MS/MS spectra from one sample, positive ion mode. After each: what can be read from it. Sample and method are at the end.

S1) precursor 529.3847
58.0657 -- 10 <C3H8N+> / 83.0852 -- 14 <C6H11+> / 123.1166 -- 25 <C9H15+> / 140.1432 -- 100 <C9H18N+> / 342.2634 -- 66 <C19H36NO4+> / 482.3833 -- 75 / 484.3629 -- 5 <C27H50NO6+ (CH3NO lost)> / 529.3838 -- 87 <C28H53N2O7+ precursor>
-> Ion formula probably C28H53N2O7+. Estimated probability 0.58. Retention 452 s.

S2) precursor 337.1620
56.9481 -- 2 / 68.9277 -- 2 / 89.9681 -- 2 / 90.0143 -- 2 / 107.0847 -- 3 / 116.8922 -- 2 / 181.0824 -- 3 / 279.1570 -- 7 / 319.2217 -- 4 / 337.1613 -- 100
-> Ion formula probably C16H26NaO6+. Retention 476 s.

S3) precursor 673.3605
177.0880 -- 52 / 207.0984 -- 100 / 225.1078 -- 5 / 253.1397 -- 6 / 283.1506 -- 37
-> Ranked ion formulas (unconfirmed): C41H50N2NaO5+ (70% of fragment height). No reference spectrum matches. Retention 521 s.

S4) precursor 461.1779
229.1429 -- 34 <C12H21O4+> / 233.0416 -- 100 <C10H10NaO5+> / 237.0753 -- 8 <C12H13O5+> / 251.1250 -- 8 <C12H20NaO4+> / 293.1023 -- 56 <C15H17O6+> / 461.1766 -- 63 <C22H30NaO9+ precursor>
-> Ion formula probably C22H30NaO9+. Estimated probability 0.68. Retention 499 s.

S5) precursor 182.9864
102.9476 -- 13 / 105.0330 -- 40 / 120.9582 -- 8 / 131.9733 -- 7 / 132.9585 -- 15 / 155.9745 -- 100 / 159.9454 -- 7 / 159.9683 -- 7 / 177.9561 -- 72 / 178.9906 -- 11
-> Reads as inorganic or metal-containing ion. Estimated probability 0.80. Retention 959 s.

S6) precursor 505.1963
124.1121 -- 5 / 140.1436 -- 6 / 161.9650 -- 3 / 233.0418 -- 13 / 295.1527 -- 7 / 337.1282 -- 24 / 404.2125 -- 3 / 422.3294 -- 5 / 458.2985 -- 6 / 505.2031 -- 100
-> Formula: undetermined. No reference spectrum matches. Retention 490 s.

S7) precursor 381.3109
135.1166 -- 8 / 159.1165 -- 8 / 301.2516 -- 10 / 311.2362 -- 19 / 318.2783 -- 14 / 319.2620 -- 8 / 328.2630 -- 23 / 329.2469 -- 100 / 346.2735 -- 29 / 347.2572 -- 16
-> Ion formula probably C22H41N2O3+. This spectrum alone may not be enough to confirm it. Some main peaks are unassigned, so the spectrum may be mixed. Retention 491 s.

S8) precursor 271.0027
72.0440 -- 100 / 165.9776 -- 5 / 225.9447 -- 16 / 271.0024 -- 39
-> Losses from the precursor: C2H7N to 225.9447. Ranked ion formulas (unconfirmed): C11H9Cl2N2O2+ (79% of fragment height). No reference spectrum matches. Retention 481 s.

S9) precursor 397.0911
125.0958 -- 15 / 149.0229 -- 26 <C8H5O3+> / 171.1010 -- 11 / 189.1116 -- 36 / 193.0490 -- 100 <C10H9O4+> / 205.0486 -- 7 <C11H9O4+> / 227.1268 -- 10 / 245.1377 -- 11 / 249.0751 -- 77 <C13H13O5+> / 397.0909 -- 13 <C21H17O8+ precursor>
-> Ion formula probably C21H17O8+. Estimated probability 0.51. Retention 416 s.

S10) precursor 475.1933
233.0417 -- 100 <C10H10NaO5+> / 237.0748 -- 5 <C12H13O5+> / 243.1588 -- 27 <C13H23O4+> / 265.1403 -- 6 <C13H22NaO4+> / 475.1921 -- 50 <C23H32NaO9+ precursor>
-> Ion formula probably C23H32NaO9+. Estimated probability 0.68. Retention 521 s.

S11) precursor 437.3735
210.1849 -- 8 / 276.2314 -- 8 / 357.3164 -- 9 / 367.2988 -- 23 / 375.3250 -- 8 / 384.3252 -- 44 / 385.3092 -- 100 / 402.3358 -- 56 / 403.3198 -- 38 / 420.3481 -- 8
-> Losses from the precursor: H2O + NH3 to 402.3358. Ranked ion formulas (unconfirmed): C26H49N2O3+ (60% of fragment height). Top candidate: [M+H]+ of C26H48N2O3. Under C26H49N2O3+: fragments: 402.3358 C26H44NO2+, 384.3252 C26H42NO+, 375.3250 C25H43O2+, 276.2314 C18H30NO+, 210.1849 C13H24NO+. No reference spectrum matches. Retention 560 s.

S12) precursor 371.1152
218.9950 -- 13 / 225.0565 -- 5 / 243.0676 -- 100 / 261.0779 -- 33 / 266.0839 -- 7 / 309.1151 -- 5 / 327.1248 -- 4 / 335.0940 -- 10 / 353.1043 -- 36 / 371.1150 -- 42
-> Losses from the precursor: H2O to 353.1043. Ranked ion formulas (unconfirmed): C20H20ClN2O3+ (90% of fragment height); C19H20N2O4P+ (84% of fragment height); C17H23O7S+ (75% of fragment height). Top candidate: [M+H]+ of C20H19ClN2O3. Under C20H20ClN2O3+: fragment formulas: 353.1043 C20H18ClN2O2+, 335.0940 C20H16ClN2O+, 327.1248 C19H20ClN2O+, 309.1151 C19H18ClN2+, 261.0779 C14H14ClN2O+, 243.0676 C14H12ClN2+. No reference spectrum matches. Retention 444 s.

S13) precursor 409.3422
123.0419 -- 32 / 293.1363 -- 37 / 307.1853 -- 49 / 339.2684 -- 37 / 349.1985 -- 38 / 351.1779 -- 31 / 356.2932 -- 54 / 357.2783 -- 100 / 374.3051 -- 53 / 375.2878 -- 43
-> Losses from the precursor: H2O + NH3 to 374.3051. Formula: undetermined. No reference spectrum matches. Retention 526 s.

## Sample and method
Mass spectrometer: LTQ Orbitrap Elite
Run details: run type: blank; method: LC-MS/MS positive mode, LTQ Orbitrap Elite
Project: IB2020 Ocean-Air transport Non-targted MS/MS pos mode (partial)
